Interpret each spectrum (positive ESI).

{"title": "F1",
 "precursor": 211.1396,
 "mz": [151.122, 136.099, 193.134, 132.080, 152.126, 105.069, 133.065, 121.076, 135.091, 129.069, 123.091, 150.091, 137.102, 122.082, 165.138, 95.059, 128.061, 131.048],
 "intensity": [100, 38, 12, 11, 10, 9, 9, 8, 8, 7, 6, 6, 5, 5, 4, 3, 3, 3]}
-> C11H19N2O2+; most likely C11H18N2O2 as [M+H]+. No structure assigned. Estimated probability 0.76. Retention time: 97 s.
Peak formulas, by exact mass: 105.069 = C8H9+ (loss of C3H10N2O2); 121.076 = C7H9N2+ (loss of C4H10O2); 123.091 = C7H11N2+ (loss of C4H8O2); 129.069 = C10H9+ (loss of CH10N2O2); 132.080 = C9H10N+ (loss of C2H9NO2); 133.065 = C9H9O+ (loss of C2H10N2O); 135.091 = C8H11N2+ (loss of C3H8O2); 150.091 = C9H12NO+ (loss of C2H7NO); 151.122 = C9H15N2+ (loss of C2H4O2); 165.138 = C10H17N2+ (loss of CH2O2); 193.134 = C11H17N2O+ (loss of H2O)

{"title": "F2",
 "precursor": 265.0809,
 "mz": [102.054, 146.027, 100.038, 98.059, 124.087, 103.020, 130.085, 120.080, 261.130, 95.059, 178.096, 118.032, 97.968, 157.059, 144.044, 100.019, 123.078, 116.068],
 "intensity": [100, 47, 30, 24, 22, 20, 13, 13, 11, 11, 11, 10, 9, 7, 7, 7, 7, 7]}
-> Small ions: 116.068 C5H10NO2+, 102.054 C4H8NO2+. Candidate ion formulas, none certain: C10H12F3N2O3+ 0.11. Retention time: 109 s.

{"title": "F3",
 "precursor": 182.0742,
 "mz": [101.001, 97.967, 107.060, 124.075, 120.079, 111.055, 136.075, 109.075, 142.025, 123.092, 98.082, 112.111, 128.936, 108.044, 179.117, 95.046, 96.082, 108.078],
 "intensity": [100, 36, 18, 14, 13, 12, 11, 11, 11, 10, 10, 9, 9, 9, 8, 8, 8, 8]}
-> Small ions: 123.092 C7H11N2+, 96.082 C6H10N+. Retention time: 109 s.

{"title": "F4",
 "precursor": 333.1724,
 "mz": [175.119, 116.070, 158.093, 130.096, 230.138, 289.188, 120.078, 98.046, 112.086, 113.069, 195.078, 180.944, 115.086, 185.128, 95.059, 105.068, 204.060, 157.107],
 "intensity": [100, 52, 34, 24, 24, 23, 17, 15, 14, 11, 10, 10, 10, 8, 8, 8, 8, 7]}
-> Precursor loses C8H13NO5 to 130.096. Small ions: 116.070 C5H10NO2+, 115.086 C5H11N2O+. Retention time: 110 s.

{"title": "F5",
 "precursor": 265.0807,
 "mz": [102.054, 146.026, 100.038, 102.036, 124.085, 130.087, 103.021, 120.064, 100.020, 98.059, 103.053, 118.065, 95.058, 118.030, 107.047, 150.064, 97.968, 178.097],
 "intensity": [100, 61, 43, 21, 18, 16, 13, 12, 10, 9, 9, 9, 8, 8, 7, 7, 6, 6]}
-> Small ions: 120.064 C4H10NO3+, 102.054 C4H8NO2+. Candidate ion formulas, none certain: C10H12F3N2O3+ 0.11. Retention time: 113 s.

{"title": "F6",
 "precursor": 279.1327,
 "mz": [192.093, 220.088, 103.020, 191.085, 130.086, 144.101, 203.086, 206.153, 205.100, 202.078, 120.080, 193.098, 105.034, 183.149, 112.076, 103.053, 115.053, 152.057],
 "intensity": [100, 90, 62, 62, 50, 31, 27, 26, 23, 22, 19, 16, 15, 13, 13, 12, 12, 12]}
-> Candidate ion formulas, none certain: C11H23N2O4S+ 0.21. Retention time: 203 s.

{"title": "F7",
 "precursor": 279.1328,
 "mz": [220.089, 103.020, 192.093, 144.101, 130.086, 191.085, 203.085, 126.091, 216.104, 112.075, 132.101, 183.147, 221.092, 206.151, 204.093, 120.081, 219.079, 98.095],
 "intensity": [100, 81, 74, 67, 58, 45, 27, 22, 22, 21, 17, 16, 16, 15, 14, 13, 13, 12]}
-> Small ions: 98.095 C6H12N+. Retention time: 204 s.

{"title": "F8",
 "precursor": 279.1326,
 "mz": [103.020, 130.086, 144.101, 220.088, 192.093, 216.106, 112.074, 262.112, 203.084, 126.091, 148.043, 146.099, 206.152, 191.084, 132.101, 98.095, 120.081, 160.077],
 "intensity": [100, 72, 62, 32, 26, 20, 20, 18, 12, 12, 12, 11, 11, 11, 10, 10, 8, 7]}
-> Small ions: 98.095 C6H12N+. Retention time: 205 s.

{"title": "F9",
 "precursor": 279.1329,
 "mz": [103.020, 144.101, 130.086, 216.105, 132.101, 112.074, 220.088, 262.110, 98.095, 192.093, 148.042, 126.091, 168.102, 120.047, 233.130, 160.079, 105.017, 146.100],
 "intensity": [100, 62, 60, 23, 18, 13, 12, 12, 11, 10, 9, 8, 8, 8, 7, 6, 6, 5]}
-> Small ions: 105.017 C3H5O4+, 98.095 C6H12N+. Candidate ion formulas, none certain: C11H23N2O4S+ 0.38. Retention time: 210 s.

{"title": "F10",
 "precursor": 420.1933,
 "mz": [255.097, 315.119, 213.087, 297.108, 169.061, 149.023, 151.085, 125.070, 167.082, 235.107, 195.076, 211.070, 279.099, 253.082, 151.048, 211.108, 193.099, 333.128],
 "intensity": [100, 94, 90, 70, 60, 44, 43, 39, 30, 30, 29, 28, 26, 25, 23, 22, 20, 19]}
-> Reads as calcium adduct ion (CaC17H36N2O5S+). Estimated probability 0.70. Retention time: 211 s.

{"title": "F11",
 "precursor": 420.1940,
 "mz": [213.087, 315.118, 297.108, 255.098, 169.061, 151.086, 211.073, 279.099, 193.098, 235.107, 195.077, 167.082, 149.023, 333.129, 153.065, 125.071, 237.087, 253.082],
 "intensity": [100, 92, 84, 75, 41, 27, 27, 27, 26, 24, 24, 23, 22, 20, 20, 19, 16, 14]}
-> Reads as calcium adduct ion (CaC17H36N2O5S+). Estimated probability 0.70. Retention time: 214 s.

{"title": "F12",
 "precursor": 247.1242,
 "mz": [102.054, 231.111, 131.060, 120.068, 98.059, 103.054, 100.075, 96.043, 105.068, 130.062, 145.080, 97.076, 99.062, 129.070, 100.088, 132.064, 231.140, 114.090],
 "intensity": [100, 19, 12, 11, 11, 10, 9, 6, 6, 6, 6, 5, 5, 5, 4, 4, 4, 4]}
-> Small ions: 97.076 C5H9N2+. Retention time: 216 s.

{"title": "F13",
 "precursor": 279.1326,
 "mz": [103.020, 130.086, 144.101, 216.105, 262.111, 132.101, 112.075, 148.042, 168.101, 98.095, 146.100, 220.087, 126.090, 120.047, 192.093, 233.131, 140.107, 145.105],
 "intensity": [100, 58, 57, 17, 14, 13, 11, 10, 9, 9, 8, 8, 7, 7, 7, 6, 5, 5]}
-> Small ions: 98.095 C6H12N+. Candidate ion formulas, none certain: C11H23N2O4S+ 0.23. Retention time: 216 s.

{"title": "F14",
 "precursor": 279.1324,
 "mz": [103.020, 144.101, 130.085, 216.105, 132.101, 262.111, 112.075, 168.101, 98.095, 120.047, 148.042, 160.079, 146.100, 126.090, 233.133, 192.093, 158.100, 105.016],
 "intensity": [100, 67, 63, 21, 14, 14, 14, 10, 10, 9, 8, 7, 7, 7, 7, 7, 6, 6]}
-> Small ions: 105.016 C3H5O4+, 98.095 C6H12N+. Retention time: 218 s.

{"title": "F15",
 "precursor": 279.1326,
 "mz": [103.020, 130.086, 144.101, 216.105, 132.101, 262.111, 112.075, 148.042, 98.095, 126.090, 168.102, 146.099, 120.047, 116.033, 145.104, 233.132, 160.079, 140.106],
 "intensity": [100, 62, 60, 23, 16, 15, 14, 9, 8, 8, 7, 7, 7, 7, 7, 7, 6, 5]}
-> Small ions: 116.033 C4H6NO3+, 98.095 C6H12N+. Retention time: 219 s.

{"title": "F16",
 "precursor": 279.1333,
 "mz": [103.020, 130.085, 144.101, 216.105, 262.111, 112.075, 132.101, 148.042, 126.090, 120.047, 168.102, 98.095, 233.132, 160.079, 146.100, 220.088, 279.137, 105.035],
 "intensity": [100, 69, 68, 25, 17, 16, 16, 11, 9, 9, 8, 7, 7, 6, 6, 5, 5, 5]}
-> Small ions: 98.095 C6H12N+. Candidate ion formulas, none certain: C11H23N2O4S+ 0.09. Retention time: 221 s.

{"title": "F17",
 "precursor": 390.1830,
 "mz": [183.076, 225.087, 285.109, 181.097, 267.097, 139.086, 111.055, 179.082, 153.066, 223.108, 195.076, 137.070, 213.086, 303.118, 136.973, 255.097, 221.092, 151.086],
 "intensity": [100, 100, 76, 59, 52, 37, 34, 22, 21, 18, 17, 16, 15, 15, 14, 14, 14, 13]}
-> Candidate ion formulas, none certain: C20H28N3O3S+ 0.24. Retention time: 228 s.

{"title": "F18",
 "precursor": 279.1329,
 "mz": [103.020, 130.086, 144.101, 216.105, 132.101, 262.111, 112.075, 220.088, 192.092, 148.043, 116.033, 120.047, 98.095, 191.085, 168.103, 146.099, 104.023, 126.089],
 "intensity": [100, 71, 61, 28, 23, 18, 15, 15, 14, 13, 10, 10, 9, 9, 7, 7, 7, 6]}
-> Small ions: 116.033 C4H6NO3+, 98.095 C6H12N+. Retention time: 229 s.

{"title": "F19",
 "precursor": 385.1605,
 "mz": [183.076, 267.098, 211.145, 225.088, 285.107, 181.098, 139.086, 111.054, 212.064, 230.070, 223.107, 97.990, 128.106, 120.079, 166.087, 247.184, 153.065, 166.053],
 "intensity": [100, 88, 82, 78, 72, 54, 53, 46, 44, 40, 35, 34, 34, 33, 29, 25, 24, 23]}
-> Precursor loses C6H10O5 to 223.107. Retention time: 232 s.

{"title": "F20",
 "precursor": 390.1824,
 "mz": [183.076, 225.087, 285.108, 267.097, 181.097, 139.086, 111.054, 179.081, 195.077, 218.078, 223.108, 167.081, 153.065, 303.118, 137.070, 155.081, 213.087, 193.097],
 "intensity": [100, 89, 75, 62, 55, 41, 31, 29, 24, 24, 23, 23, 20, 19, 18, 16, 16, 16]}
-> Candidate ion formulas, none certain: C20H28N3O3S+ 0.23. Retention time: 234 s.

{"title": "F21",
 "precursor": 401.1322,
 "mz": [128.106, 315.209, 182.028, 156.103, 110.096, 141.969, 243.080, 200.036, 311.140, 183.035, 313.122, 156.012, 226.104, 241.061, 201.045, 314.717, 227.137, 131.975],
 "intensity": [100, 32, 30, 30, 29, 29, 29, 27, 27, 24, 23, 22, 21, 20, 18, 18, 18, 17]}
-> Small ions: 156.103 C8H14NO2+. Retention time: 238 s.

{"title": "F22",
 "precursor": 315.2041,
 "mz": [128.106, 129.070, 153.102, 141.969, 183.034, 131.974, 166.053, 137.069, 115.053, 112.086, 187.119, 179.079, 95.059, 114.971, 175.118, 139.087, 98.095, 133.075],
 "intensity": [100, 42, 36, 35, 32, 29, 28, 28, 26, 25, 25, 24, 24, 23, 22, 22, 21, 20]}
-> Small ions: 98.095 C6H12N+. Candidate ion formulas, none certain: C19H27N2O2+ 0.41. Retention time: 242 s.

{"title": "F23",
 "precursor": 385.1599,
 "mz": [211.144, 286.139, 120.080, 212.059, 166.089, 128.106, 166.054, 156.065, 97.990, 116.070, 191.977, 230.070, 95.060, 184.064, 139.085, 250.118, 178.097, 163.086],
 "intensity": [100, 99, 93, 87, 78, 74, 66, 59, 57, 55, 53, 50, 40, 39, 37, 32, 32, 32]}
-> Small ions: 116.070 C5H10NO2+. Retention time: 244 s.

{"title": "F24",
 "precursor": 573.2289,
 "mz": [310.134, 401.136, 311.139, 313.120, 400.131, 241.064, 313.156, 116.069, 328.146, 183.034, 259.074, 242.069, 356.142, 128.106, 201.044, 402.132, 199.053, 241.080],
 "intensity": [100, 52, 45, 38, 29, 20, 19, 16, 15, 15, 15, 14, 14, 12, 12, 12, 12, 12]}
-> Small ions: 116.069 C5H10NO2+. Retention time: 244 s.

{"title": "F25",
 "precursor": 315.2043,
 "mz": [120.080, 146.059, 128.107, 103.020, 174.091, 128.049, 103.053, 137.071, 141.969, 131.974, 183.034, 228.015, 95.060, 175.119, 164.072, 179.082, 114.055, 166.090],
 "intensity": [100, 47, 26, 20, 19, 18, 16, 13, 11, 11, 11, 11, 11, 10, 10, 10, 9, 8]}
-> Candidate ion formulas, none certain: C19H27N2O2+ 0.33. Retention time: 247 s.

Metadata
Organism: Photorhabdus or Xenorhabdus
MS platform: impact
Study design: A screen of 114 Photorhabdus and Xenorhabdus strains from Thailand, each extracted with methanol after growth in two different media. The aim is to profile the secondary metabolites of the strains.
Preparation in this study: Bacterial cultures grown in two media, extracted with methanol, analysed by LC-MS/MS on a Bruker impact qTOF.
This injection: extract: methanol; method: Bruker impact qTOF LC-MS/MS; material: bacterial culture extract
Dataset: PhotoXeno Thai screen
